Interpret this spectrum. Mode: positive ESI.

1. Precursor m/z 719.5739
strong (>30%): 369.3504 719.5698 [precursor] 381.3510
medium (5-30%): 702.6105 702.6324 717.3121 702.5245 257.2278 [C19H29+] 702.4911 297.2611 311.2668 685.6161
weak (<5%): 243.2238 184.0674 313.2908 163.1479
What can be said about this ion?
A weak lead: CE 22:6, C49H76O2, [M+Na]+. This ion alone may not settle the call. tR 10.6 min.

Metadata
Sample origin: Mus musculus
Preparation in this study: Plasma from 10-month-old offspring analysed by untargeted QTOF LC-MS; pooled plasma, experiment pool and lipid standard runs included.
Material: plasma
Treatment: maternal Mediterranean diet plus BPA
Time: 10 months
Title: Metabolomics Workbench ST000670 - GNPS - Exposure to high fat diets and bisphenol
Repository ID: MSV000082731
